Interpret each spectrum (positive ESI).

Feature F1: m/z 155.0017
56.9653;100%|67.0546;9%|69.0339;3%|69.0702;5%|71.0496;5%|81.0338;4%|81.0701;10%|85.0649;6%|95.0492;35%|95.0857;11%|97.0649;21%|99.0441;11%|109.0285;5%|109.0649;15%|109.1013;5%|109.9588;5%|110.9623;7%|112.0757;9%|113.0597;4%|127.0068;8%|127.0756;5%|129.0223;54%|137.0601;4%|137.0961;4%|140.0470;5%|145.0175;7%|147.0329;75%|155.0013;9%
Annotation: Probably not a sample metabolite as such: calcium adduct ion, CaC5H7O3+. tR 26 s.

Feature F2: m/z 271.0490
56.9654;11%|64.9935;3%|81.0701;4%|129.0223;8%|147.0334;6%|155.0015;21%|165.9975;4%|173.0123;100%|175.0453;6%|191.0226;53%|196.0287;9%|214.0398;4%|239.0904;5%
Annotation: Reads as metal adduct ion. tR 29 s.

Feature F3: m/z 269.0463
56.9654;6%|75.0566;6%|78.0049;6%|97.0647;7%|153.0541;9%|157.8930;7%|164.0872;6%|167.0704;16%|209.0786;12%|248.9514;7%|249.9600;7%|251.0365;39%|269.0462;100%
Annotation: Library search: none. Formula: undetermined. Precursor loses H2O to 251.0365. Fragments with one fitting formula: 167.0704 C9H11O3+, 97.0647 C6H9O+. tR 30 s.

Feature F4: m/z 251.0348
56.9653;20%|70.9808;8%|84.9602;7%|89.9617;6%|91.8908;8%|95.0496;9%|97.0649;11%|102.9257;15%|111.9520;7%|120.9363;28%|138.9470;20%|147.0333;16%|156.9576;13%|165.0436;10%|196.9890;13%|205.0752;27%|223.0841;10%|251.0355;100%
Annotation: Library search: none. Formula: undetermined. Fragments with one fitting formula: 97.0649 C6H9O+, 95.0496 C6H7O+. tR 31 s.

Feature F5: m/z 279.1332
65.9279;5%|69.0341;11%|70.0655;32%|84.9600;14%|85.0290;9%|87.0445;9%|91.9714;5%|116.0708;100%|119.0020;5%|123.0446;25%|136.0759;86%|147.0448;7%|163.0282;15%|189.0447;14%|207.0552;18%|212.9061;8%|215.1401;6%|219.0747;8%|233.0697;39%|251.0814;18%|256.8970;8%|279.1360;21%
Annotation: Likely formula C14H18N2O4 ([M+H]+, ion C14H19N2O4+). This scan alone may not settle the call. tR 32 s.
Annotated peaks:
- 69.0341 C4H5O+
- 70.0655 C4H8N+
- 85.0290 C4H5O2+
- 87.0445 C4H7O2+
- 116.0708 C5H10NO2+
- 123.0446 C7H7O2+
- 136.0759 C8H10NO+
- 147.0448 C9H7O2+
- 279.1360 C14H19N2O4+ precursor

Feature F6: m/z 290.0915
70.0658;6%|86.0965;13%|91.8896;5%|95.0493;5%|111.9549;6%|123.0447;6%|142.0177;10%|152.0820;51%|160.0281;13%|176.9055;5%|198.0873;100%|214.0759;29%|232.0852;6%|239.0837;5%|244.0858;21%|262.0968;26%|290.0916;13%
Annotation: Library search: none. Formula: undetermined. Precursor loses CO to 262.0968, CH2O2 to 244.0858. Fragments with one fitting formula: 152.0820 C7H10N3O+, 95.0493 C6H7O+, 86.0965 C5H12N+. tR 33 s.

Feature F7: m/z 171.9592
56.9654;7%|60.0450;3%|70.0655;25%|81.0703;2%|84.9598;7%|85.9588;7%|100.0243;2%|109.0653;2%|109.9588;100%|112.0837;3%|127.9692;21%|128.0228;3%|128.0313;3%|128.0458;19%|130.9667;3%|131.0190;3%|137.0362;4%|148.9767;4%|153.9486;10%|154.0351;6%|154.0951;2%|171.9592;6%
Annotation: Reads as inorganic or metal-containing ion. tR 36 s.

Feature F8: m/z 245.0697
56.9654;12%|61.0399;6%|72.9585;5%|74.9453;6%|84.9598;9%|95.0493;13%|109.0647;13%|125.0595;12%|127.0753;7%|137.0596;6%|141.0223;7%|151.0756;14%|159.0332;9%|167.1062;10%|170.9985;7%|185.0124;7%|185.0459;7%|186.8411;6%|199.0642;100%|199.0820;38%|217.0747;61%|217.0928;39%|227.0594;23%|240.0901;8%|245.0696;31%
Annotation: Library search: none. Formula: undetermined. Precursor loses H2O to 227.0594, CO to 217.0747, CH2O2 to 199.0642. Fragments with one fitting formula: 151.0756 C9H11O2+, 127.0753 C7H11O2+, 125.0595 C7H9O2+, 109.0647 C7H9O+, 95.0493 C6H7O+. tR 38 s.

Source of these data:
Sample origin: Homo sapiens
MS platform: Q Exactive
Study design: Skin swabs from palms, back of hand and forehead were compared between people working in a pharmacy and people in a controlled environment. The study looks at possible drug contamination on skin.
This injection: material: skin swab
Study: Pharm vs Control Skin study
